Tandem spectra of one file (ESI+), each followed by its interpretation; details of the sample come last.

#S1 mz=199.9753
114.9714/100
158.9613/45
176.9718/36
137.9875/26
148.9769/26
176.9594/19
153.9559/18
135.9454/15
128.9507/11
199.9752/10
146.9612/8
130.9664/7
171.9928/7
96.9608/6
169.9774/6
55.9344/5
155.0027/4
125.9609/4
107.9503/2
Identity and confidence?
Reads as inorganic or metal-containing ion. Confidence 0.80. RT 14.3 min.

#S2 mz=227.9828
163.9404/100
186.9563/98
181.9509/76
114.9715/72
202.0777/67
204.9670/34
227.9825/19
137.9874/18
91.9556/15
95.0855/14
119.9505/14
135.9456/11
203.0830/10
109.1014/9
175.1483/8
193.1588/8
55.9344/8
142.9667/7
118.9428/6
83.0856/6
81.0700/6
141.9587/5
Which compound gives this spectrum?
Reads as inorganic or metal-containing ion. Confidence 0.65. RT 14.3 min.

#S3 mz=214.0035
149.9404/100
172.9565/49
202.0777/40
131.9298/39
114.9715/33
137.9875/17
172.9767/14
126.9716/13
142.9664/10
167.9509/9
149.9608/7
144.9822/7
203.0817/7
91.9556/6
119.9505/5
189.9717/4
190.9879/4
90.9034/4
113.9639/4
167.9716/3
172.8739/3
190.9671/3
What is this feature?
Reads as inorganic or metal-containing ion. Confidence 0.80. RT 14.3 min.

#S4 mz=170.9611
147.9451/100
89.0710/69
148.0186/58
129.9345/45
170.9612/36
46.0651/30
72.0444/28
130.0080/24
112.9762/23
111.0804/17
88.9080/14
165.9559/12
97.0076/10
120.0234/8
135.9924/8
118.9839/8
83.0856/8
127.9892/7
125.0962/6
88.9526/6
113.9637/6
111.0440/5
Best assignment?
No formula scored well. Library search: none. RT 14.3 min.

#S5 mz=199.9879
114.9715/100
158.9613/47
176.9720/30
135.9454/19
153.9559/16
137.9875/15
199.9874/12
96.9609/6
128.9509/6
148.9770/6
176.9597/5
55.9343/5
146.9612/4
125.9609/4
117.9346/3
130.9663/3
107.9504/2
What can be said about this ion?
Reads as inorganic or metal-containing ion. Confidence 0.80. RT 14.5 min.

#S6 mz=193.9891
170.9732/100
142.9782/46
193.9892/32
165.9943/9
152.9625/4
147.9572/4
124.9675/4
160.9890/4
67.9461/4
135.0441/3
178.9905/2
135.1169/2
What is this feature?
Reads as inorganic or metal-containing ion. Confidence 0.80. RT 14.3 min.

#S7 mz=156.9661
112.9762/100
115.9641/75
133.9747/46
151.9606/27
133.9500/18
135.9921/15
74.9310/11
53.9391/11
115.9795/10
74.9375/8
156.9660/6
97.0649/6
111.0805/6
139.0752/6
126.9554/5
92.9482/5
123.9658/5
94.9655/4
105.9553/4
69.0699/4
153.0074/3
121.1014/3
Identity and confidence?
Reads as inorganic or metal-containing ion. Confidence 0.80. RT 14.6 min.

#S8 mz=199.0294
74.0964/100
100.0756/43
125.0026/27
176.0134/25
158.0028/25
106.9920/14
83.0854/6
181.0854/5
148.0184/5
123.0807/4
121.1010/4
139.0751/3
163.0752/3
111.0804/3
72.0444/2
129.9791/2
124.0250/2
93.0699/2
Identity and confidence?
No formula scored well. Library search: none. RT 14.5 min.

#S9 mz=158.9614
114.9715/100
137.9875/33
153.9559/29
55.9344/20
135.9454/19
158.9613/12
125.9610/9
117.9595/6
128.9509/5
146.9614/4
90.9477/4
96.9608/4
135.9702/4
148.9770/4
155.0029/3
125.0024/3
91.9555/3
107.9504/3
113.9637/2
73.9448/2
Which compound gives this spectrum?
Reads as inorganic or metal-containing ion. Confidence 0.80. RT 14.3 min.

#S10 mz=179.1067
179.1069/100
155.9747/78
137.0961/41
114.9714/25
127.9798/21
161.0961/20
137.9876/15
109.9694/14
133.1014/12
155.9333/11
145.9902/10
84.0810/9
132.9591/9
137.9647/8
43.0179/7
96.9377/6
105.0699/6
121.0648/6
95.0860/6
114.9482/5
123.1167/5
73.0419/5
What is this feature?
Losses from the precursor: H2O to 161.0961, C2H2O to 137.0961, CH2O2 to 133.1014. Low-mass fragments fit 137.0961 C9H13O+, 133.1014 C10H13+, 105.0699 C8H9+, 84.0810 C5H10N+, 43.0179 C2H3O+. No formula scored well. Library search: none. RT 14.5 min.

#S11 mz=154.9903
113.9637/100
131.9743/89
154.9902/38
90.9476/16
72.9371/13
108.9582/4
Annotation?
Reads as inorganic or metal-containing ion. Confidence 0.80. RT 14.5 min.

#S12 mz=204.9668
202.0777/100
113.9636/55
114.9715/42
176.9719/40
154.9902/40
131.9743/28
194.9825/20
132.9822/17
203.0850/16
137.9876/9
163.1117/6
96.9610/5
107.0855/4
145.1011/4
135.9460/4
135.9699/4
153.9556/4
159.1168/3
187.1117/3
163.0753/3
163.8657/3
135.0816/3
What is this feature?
Losses from the precursor: CO to 176.9719. No formula scored well. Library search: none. RT 14.3 min.

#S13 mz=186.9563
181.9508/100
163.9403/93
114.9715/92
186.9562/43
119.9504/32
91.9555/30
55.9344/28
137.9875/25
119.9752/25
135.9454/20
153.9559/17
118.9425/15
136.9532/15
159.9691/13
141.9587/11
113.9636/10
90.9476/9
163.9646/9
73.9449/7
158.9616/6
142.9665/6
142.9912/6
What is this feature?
Reads as inorganic or metal-containing ion. Confidence 0.80. RT 14.3 min.

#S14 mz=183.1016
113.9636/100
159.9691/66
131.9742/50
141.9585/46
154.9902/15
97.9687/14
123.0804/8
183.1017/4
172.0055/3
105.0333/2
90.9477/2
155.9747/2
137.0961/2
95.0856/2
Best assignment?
Reads as inorganic or metal-containing ion. This scan alone may not settle the call. Confidence 0.78. RT 14.5 min.

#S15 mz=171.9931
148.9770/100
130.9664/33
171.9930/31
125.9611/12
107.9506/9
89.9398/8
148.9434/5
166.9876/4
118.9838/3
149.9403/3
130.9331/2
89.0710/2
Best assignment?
Reads as inorganic or metal-containing ion. Confidence 0.80. RT 14.3 min.

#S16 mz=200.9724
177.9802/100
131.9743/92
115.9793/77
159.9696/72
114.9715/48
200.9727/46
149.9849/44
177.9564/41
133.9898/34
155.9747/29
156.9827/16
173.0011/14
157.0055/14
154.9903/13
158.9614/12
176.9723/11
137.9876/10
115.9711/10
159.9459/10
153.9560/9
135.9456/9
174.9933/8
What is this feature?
Reads as inorganic or metal-containing ion. Confidence 0.80. RT 14.4 min.

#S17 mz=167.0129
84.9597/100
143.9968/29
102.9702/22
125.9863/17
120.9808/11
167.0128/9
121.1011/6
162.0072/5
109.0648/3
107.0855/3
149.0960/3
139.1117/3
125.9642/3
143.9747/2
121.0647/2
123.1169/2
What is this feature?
Reads as inorganic or metal-containing ion. Confidence 0.80. RT 14.4 min.

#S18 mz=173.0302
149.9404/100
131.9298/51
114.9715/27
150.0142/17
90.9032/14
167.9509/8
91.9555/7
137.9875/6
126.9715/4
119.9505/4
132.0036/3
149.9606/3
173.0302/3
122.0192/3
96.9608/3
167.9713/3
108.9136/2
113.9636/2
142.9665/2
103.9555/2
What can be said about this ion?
Reads as inorganic or metal-containing ion. Confidence 0.80. RT 14.3 min.

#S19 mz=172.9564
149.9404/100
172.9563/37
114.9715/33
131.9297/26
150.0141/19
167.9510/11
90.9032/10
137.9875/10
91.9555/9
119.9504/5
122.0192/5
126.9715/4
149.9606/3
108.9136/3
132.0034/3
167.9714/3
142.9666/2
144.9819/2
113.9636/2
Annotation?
Reads as inorganic or metal-containing ion. Confidence 0.80. RT 14.3 min.

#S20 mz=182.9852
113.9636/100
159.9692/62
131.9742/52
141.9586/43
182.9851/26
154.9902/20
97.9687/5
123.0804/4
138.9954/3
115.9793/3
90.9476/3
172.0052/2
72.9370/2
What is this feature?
Reads as inorganic or metal-containing ion. Confidence 0.80. RT 14.3 min.

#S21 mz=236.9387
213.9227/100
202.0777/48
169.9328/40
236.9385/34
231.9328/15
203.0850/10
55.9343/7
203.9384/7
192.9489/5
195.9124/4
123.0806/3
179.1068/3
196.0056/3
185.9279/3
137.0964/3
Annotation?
Reads as inorganic or metal-containing ion. Confidence 0.80. RT 14.6 min.

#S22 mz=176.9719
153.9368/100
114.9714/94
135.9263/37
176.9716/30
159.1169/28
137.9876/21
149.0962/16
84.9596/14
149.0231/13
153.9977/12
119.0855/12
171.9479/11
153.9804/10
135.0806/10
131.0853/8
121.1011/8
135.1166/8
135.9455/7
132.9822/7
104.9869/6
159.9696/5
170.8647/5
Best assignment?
Reads as inorganic or metal-containing ion. This scan alone may not settle the call. Confidence 0.78. RT 14.3 min.

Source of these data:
Acquired on: Orbitrap Exploris 480
Run type: blank
Method: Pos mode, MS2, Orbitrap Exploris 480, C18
Study: DOM Interlab Ring Trial LCMS - Lab 26
